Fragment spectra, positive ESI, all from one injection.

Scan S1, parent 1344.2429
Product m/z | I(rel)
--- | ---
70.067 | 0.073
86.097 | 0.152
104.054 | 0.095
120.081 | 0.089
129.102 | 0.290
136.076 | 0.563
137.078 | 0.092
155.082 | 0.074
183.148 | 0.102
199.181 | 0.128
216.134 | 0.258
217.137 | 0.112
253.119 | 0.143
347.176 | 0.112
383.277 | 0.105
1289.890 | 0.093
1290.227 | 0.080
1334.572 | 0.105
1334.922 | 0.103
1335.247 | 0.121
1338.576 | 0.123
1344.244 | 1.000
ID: Small ions: 120.081 C8H10N+, 86.097 C5H12N+. No formula scored well. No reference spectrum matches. Observed at 310 s.

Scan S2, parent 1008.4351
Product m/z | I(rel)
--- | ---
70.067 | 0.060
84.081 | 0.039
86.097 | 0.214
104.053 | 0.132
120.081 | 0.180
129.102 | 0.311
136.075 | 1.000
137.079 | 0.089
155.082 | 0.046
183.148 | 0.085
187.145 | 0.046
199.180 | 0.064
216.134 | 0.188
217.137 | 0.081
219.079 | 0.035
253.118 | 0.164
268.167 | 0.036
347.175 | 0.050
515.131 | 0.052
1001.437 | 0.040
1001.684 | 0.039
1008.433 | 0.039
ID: Small ions: 120.081 C8H10N+, 86.097 C5H12N+. No formula scored well. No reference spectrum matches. Observed at 308 s.

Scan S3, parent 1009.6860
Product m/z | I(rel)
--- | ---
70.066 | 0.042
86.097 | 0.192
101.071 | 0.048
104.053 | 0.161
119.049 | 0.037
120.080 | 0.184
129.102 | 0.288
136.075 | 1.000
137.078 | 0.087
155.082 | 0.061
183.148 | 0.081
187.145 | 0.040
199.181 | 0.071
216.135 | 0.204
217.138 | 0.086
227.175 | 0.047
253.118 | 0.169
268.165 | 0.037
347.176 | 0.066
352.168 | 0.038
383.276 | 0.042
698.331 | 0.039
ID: Small ions: 120.080 C8H10N+, 86.097 C5H12N+. No formula scored well. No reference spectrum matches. Observed at 309 s.

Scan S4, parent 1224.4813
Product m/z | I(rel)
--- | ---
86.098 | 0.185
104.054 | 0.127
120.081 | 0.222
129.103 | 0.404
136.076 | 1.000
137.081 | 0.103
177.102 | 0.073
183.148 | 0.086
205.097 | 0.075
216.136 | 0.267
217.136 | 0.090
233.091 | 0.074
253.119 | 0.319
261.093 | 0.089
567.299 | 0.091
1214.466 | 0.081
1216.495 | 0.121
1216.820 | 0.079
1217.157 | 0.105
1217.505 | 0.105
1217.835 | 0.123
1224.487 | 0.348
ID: Small ions: 129.103 C6H13N2O+, 120.081 C8H10N+. No formula scored well. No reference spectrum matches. Observed at 317 s.

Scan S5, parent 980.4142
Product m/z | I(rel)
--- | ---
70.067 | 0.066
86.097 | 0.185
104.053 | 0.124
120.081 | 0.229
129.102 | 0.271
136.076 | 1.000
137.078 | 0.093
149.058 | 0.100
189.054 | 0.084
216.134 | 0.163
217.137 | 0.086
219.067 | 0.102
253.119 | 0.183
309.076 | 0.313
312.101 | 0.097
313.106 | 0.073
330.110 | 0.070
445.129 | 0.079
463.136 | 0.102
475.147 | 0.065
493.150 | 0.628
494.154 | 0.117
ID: Small ions: 120.081 C8H10N+, 86.097 C5H12N+. No formula scored well. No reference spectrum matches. Observed at 307 s.

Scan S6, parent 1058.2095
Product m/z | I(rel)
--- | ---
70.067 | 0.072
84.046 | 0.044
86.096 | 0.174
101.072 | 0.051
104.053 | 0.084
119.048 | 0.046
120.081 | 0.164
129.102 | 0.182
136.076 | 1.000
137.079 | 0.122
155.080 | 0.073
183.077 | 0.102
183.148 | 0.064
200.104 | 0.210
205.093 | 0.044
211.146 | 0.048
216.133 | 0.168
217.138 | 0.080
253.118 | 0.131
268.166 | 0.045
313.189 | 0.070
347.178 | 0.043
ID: Small ions: 120.081 C8H10N+, 101.072 C4H9N2O+, 86.096 C5H12N+. No formula scored well. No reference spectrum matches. Observed at 308 s.

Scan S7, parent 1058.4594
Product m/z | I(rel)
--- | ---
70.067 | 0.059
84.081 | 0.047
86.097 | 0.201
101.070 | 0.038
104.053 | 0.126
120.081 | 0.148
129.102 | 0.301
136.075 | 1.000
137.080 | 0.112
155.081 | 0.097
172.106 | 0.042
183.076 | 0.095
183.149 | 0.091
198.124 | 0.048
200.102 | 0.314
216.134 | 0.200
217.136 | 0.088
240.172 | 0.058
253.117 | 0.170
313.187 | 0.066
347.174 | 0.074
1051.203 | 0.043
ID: Small ions: 120.081 C8H10N+, 86.097 C5H12N+. No formula scored well. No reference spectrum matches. Observed at 307 s.

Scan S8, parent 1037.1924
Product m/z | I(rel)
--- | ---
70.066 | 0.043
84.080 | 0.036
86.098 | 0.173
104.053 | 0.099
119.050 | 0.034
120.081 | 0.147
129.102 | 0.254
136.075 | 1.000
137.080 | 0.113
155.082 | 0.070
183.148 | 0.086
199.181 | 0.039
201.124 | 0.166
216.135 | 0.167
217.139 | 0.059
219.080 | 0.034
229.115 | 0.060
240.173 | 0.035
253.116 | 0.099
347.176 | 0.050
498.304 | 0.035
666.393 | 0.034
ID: Small ions: 120.081 C8H10N+, 86.098 C5H12N+. No formula scored well. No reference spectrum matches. Observed at 313 s.

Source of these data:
Source given for the study: food metagenome
MS platform: maXis
Run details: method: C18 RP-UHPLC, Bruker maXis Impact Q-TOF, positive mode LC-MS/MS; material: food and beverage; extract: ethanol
Project: Global Foodomics dataset 3500
Keywords: food
